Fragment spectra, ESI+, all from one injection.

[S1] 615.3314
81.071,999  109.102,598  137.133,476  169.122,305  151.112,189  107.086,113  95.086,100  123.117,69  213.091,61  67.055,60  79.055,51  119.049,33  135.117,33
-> Tentative formulas, best first: C38H47O7+ (score 0.56, explains 94%). The first would be C38H46O7 as [M+H]+. Under C38H47O7+: assigned ions: 169.122 C10H17O2+, 137.133 C10H17+, 109.102 C8H13+, 81.071 C6H9+. Collision energy 27.5.

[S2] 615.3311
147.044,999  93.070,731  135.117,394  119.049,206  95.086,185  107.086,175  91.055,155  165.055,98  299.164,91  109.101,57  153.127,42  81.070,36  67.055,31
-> Tentative composition C38H47O7+. (p = 0.59). Collision energy 27.5.

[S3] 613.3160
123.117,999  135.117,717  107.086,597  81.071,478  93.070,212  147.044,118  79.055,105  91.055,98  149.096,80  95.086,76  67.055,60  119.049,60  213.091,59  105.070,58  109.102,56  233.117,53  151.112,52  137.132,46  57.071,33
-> Tentative formulas, best first: C38H45O7+ (score 0.57, explains 94%). The first would be C38H44O7 as [M+H]+. Under C38H45O7+: assigned ions: 135.117 C10H15+, 123.117 C9H15+. Collision energy 27.5.

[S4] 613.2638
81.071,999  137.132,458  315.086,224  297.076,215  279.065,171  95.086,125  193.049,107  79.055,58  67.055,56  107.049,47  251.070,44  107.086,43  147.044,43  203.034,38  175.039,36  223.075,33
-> Fragment formulas: 137.132 C10H17+, 81.071 C6H9+. Tentative composition C33H41O11+. (p = 0.70). Collision energy 27.5.

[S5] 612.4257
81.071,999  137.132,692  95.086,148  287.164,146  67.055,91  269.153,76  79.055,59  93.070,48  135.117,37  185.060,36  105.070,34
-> Tentative composition C37H58NO6+. (p = 0.81). Collision energy 27.5.

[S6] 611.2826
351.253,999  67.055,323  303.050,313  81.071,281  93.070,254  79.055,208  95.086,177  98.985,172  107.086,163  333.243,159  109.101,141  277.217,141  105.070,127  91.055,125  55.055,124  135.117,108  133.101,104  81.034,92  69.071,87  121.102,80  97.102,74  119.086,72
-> A weak lead: PI 18:2, C27H47O13P, [M+H]+. (p = 0.76). Collision energy 27.5.

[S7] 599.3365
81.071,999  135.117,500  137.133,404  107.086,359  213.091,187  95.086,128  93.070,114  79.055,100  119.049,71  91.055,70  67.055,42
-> Tentative formulas, best first: C38H47O6+ (score 0.68, explains 88%). The first would be C38H46O6 as [M+H]+. Fragments with one fitting formula: 137.133 C10H17+, 135.117 C10H15+, 107.086 C8H11+, 95.086 C7H11+, 93.070 C7H9+, 91.055 C7H7+, 81.071 C6H9+, 79.055 C6H7+. Collision energy 27.5.

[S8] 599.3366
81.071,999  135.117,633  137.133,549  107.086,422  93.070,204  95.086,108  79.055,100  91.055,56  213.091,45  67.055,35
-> Tentative formulas, best first: C38H47O6+ (score 0.78, explains 88%). The first would be C38H46O6 as [M+H]+. Fragments with one fitting formula: 137.133 C10H17+, 135.117 C10H15+, 107.086 C8H11+, 95.086 C7H11+, 93.070 C7H9+, 91.055 C7H7+, 81.071 C6H9+. Collision energy 27.5.

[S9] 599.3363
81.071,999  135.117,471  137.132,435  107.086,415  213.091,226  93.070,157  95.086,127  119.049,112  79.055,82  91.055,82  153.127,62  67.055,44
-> Tentative formulas, best first: C38H47O6+ (score 0.64, explains 91%). The first would be C38H46O6 as [M+H]+. Fragments with one fitting formula: 137.132 C10H17+, 135.117 C10H15+, 107.086 C8H11+, 95.086 C7H11+, 93.070 C7H9+, 91.055 C7H7+, 81.071 C6H9+, 79.055 C6H7+. Collision energy 27.5.

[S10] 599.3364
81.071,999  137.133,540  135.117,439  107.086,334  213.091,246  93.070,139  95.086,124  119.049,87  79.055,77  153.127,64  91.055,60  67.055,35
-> Tentative formulas, best first: C38H47O6+ (score 0.70, explains 94%). The first would be C38H46O6 as [M+H]+. Fragments with one fitting formula: 153.127 C10H17O+, 137.133 C10H17+, 135.117 C10H15+, 107.086 C8H11+, 95.086 C7H11+, 93.070 C7H9+, 81.071 C6H9+, 79.055 C6H7+. Collision energy 27.5.

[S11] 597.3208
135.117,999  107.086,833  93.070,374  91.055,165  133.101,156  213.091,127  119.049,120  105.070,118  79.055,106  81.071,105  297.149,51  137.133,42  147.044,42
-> Tentative composition C38H45O6+. (p = 0.53). Collision energy 27.5.
Possible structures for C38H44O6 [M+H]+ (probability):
  C=C(C)C1CC=C(COC(=O)C2C(c3ccc(O)cc3)C(C(=O)OCC3=CCC(C(=C)C)CC3)C2c2ccc(O)cc2)CC1, p=0.11
  other, p=0.89

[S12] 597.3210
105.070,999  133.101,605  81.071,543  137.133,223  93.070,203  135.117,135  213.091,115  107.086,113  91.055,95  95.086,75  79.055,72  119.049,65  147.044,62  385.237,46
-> Tentative formulas, best first: C38H45O6+ (score 0.65, explains 90%). The first would be C38H44O6 as [M+H]+. Fragments with one fitting formula: 137.133 C10H17+, 135.117 C10H15+, 133.101 C10H13+, 107.086 C8H11+, 105.070 C8H9+, 93.070 C7H9+, 91.055 C7H7+, 81.071 C6H9+. Collision energy 27.5.

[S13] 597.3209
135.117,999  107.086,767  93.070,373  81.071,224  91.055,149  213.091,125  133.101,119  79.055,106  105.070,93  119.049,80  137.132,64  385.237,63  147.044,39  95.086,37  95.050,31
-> Fragments: 135.117 C10H15+, 107.086 C8H11+. Tentative composition C38H45O6+. (p = 0.53). Collision energy 27.5.
Possible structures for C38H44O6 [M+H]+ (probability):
  C=C(C)C1CC=C(COC(=O)C2C(c3ccc(O)cc3)C(C(=O)OCC3=CCC(C(=C)C)CC3)C2c2ccc(O)cc2)CC1, p=0.11
  other, p=0.89

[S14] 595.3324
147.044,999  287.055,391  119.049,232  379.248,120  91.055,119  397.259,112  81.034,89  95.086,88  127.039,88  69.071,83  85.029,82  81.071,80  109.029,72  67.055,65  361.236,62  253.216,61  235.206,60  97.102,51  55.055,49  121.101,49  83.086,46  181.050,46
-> Fragments with one fitting formula: 127.039 C6H7O3+, 109.029 C6H5O2+, 97.102 C7H13+, 95.086 C7H11+, 91.055 C7H7+, 85.029 C4H5O2+, 81.071 C6H9+, 81.034 C5H5O+. Collision energy 27.5.

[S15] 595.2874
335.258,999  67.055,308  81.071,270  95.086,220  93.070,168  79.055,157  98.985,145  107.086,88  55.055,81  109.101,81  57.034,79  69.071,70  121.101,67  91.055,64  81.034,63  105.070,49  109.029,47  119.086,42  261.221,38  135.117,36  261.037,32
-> Fragments: 335.258 C21H35O3+, 67.055 C5H7+. A weak lead: LPI 18:3, C27H47O12P, [M+H]+. (p = 0.64). Collision energy 27.5.

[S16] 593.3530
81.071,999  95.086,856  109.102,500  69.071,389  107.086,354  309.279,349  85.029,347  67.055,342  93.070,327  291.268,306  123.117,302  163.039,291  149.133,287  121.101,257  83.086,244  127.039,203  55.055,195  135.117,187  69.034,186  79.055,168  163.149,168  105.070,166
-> Main product ions: 95.086 C7H11+, 81.071 C6H9+. Likely formula C29H52O12 ([M+H]+, ion C29H53O12+). (p = 0.78). Collision energy 27.5.

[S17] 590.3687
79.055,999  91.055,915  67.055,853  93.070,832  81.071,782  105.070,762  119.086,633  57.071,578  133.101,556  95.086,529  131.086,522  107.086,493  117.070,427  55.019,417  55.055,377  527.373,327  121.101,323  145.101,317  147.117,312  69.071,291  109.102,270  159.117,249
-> Fragments with one fitting formula: 133.101 C10H13+, 119.086 C9H11+, 105.070 C8H9+, 95.086 C7H11+, 93.070 C7H9+, 91.055 C7H7+, 81.071 C6H9+, 79.055 C6H7+. Collision energy 27.5.

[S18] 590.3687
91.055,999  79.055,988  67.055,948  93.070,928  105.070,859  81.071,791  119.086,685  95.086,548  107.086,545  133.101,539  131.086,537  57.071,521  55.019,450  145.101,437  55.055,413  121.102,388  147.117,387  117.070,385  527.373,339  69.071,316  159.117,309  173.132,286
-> Fragments with one fitting formula: 133.101 C10H13+, 119.086 C9H11+, 107.086 C8H11+, 105.070 C8H9+, 95.086 C7H11+, 93.070 C7H9+, 91.055 C7H7+, 81.071 C6H9+. Collision energy 27.5.

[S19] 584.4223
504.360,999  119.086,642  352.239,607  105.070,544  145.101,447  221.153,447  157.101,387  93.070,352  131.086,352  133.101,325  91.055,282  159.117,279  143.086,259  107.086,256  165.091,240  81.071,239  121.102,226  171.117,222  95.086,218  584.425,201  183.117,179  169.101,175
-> Tentative formulas, best first: C36H59NO3P+ (score 0.08, explains 96%). Fragments with one fitting formula: 157.101 C12H13+, 145.101 C11H13+, 133.101 C10H13+, 131.086 C10H11+, 119.086 C9H11+, 105.070 C8H9+, 93.070 C7H9+, 91.055 C7H7+. Collision energy 27.5.

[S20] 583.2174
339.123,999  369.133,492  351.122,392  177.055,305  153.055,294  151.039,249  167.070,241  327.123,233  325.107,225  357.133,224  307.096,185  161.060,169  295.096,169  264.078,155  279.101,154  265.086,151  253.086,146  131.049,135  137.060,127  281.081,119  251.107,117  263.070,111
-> Main product ions: 369.133 C21H21O6+, 351.122 C21H19O5+, 339.123 C20H19O5+, 177.055 C10H9O3+, 153.055 C8H9O3+, 151.039 C8H7O3+. Tentative composition C31H35O11+. (p = 0.78). Collision energy 27.5.

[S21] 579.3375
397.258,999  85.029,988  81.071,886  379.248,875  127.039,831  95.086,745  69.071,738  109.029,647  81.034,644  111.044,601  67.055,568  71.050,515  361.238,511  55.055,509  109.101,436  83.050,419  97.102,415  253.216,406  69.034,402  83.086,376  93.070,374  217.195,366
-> Likely formula C28H50O12 ([M+H]+, ion C28H51O12+). (p = 0.70). Collision energy 27.5.

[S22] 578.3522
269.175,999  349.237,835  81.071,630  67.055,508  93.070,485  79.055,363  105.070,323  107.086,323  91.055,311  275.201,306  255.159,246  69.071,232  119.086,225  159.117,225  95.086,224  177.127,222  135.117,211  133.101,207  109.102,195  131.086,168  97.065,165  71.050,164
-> Fragments with one fitting formula: 159.117 C12H15+, 119.086 C9H11+, 107.086 C8H11+, 105.070 C8H9+, 93.070 C7H9+, 91.055 C7H7+, 81.071 C6H9+, 79.055 C6H7+. Collision energy 27.5.

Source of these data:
Species named by the depositors: Michelia maudiae
MS platform: Q Exactive
Data set: Reference metabolome of Michelia maudiae, several tissues, redundant spectra removed
